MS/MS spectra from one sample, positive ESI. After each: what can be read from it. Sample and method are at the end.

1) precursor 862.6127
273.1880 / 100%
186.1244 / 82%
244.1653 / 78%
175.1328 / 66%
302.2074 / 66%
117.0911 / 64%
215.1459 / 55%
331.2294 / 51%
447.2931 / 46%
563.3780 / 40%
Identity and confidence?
By mass alone: 117.0911 C6H13O2+. Eluted at 8.8 min.

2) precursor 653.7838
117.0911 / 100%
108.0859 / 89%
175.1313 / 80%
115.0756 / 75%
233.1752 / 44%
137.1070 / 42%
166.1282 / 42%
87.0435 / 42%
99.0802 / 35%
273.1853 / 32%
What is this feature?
By mass alone: 137.1070 C8H13N2+, 117.0911 C6H13O2+, 115.0756 C6H11O2+, 99.0802 C6H11O+, 87.0435 C4H7O2+. Eluted at 8.8 min.

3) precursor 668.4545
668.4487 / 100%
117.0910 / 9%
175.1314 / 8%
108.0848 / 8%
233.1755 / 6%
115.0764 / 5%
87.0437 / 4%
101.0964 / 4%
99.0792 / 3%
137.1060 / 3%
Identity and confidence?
By mass alone: 117.0910 C6H13O2+, 101.0964 C6H13O+, 87.0437 C4H7O2+. Eluted at 8.8 min.

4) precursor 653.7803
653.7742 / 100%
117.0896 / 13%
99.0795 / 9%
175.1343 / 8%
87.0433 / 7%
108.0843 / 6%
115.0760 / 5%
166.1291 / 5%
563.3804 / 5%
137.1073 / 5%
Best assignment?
By mass alone: 137.1073 C8H13N2+, 87.0433 C4H7O2+. Eluted at 8.8 min.

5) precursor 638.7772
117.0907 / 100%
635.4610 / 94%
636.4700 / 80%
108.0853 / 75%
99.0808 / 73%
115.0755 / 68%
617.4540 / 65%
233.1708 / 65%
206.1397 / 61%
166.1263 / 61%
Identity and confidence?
By mass alone: 117.0907 C6H13O2+, 115.0755 C6H11O2+, 99.0808 C6H11O+. Eluted at 8.8 min.

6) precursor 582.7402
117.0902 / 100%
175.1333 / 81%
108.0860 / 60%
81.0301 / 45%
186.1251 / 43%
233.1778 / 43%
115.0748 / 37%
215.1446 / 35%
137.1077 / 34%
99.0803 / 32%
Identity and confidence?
By mass alone: 137.1077 C8H13N2+, 99.0803 C6H11O+. Eluted at 8.8 min.

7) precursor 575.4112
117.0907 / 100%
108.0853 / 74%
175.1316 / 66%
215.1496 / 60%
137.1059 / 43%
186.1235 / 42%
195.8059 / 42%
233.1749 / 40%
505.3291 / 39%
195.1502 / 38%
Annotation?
By mass alone: 117.0907 C6H13O2+. Eluted at 8.8 min.

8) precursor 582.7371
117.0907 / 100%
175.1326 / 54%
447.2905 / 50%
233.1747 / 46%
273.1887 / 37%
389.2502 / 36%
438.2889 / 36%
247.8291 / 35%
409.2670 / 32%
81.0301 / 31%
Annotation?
By mass alone: 117.0907 C6H13O2+. Eluted at 8.8 min.

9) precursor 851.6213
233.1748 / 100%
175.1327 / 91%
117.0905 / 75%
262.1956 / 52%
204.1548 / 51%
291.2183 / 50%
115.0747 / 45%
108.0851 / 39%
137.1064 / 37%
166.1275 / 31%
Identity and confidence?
By mass alone: 137.1064 C8H13N2+. Eluted at 8.8 min.

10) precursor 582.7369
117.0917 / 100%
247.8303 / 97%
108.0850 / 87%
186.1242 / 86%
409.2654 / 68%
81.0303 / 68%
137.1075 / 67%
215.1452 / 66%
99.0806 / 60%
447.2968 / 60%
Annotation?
By mass alone: 137.1075 C8H13N2+, 99.0806 C6H11O+. Eluted at 8.8 min.

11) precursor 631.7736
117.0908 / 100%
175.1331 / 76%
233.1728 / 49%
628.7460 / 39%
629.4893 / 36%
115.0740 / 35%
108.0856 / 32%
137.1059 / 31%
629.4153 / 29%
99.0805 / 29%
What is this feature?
By mass alone: 117.0908 C6H13O2+, 99.0805 C6H11O+. Eluted at 8.8 min.

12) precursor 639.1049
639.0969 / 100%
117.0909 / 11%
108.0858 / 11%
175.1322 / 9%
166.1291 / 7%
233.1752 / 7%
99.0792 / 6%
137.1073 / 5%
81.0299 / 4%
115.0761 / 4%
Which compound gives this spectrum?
By mass alone: 137.1073 C8H13N2+, 117.0909 C6H13O2+. Eluted at 8.8 min.

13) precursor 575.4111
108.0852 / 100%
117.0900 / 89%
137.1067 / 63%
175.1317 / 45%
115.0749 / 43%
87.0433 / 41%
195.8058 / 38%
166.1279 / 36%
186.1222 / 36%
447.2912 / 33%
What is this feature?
By mass alone: 137.1067 C8H13N2+, 87.0433 C4H7O2+. Eluted at 8.8 min.

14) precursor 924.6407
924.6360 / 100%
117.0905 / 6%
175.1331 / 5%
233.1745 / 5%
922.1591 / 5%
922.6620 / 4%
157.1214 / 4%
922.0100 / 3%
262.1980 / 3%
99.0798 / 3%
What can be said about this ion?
Not annotated. Eluted at 8.9 min.

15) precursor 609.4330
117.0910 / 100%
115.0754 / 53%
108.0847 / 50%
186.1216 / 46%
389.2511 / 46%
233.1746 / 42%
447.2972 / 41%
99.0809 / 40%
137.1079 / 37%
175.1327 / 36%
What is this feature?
By mass alone: 117.0910 C6H13O2+, 115.0754 C6H11O2+, 99.0809 C6H11O+. Eluted at 8.9 min.

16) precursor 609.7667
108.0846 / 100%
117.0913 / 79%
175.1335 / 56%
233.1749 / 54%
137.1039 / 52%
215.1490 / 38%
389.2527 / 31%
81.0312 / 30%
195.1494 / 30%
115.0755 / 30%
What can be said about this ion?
By mass alone: 117.0913 C6H13O2+, 115.0755 C6H11O2+. Eluted at 8.9 min.

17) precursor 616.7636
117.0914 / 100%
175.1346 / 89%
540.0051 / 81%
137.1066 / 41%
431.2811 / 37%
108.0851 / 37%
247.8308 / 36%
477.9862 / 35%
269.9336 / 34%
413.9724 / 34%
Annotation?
Likely inorganic or metal-containing ion. This scan alone may not settle the call. Confidence 0.77. Eluted at 8.9 min.

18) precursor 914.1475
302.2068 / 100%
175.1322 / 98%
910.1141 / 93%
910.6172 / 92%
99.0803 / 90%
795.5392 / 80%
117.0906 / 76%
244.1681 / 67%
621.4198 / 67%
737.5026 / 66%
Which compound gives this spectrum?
By mass alone: 99.0803 C6H11O+. Eluted at 8.9 min.

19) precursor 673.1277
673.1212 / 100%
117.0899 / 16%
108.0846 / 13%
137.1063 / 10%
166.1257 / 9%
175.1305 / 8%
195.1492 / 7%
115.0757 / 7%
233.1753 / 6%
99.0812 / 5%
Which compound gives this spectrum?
By mass alone: 137.1063 C8H13N2+, 115.0757 C6H11O2+. Eluted at 8.9 min.

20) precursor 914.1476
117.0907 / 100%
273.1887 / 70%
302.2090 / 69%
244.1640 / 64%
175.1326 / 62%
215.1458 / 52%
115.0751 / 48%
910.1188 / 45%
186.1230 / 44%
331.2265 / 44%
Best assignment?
By mass alone: 117.0907 C6H13O2+, 115.0751 C6H11O2+. Eluted at 8.9 min.

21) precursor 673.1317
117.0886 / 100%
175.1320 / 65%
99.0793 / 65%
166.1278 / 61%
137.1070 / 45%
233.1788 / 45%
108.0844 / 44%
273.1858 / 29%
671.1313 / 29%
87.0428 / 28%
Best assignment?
By mass alone: 137.1070 C8H13N2+. Eluted at 8.9 min.

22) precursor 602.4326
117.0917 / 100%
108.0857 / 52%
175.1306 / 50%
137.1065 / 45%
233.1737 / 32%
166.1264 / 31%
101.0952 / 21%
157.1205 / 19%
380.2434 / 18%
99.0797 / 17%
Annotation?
By mass alone: 137.1065 C8H13N2+. Eluted at 8.9 min.

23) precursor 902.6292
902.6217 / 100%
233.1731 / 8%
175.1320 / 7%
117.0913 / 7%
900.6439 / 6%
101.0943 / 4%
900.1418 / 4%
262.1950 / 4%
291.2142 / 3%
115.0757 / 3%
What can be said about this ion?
By mass alone: 117.0913 C6H13O2+, 115.0757 C6H11O2+. Eluted at 8.9 min.

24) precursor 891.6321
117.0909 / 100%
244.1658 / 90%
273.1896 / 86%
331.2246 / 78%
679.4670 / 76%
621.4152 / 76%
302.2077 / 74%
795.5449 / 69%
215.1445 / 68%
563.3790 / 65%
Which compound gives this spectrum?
By mass alone: 117.0909 C6H13O2+. Eluted at 8.9 min.

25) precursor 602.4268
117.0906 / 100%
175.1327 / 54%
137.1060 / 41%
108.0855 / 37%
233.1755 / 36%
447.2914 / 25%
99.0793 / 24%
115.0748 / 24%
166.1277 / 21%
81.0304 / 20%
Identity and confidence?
By mass alone: 117.0906 C6H13O2+. Eluted at 8.9 min.

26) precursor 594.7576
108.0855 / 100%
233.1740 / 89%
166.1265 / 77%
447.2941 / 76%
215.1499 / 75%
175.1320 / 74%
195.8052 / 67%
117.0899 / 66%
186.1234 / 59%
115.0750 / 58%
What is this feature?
By mass alone: 115.0750 C6H11O2+. Eluted at 9.0 min.

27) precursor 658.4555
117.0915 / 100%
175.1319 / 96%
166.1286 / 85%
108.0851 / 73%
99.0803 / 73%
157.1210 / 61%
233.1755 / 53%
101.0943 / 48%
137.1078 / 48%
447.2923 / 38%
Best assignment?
By mass alone: 137.1078 C8H13N2+, 117.0915 C6H13O2+, 99.0803 C6H11O+. Eluted at 9.0 min.

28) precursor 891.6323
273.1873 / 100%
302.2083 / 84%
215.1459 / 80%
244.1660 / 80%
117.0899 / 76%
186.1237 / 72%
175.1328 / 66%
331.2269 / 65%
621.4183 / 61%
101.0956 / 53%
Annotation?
Not annotated. Eluted at 9.0 min.

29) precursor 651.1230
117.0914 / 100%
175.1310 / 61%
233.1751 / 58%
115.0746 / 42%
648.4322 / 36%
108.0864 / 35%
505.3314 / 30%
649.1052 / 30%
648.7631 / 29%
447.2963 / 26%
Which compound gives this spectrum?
By mass alone: 117.0914 C6H13O2+. Eluted at 9.0 min.

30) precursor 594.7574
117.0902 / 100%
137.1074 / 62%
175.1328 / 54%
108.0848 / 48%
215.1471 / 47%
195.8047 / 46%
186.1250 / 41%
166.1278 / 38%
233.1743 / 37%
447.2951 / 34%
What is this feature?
By mass alone: 137.1074 C8H13N2+. Eluted at 9.0 min.

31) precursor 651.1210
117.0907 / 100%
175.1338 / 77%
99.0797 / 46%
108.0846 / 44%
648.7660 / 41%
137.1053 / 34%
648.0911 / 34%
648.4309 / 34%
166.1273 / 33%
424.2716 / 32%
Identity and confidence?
By mass alone: 117.0907 C6H13O2+. Eluted at 9.0 min.

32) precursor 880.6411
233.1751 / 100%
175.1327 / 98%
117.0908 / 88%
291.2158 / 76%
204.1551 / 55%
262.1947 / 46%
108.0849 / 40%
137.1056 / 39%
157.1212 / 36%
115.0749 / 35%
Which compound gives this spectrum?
By mass alone: 117.0908 C6H13O2+. Eluted at 9.0 min.

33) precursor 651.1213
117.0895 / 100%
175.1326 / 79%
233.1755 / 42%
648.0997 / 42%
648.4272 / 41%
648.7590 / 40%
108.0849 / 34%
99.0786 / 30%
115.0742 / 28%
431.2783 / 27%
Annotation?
Unassigned. Eluted at 9.0 min.

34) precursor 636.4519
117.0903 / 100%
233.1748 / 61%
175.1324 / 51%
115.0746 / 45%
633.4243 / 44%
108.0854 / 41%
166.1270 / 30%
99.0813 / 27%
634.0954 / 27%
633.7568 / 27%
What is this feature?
No annotation. Eluted at 9.0 min.
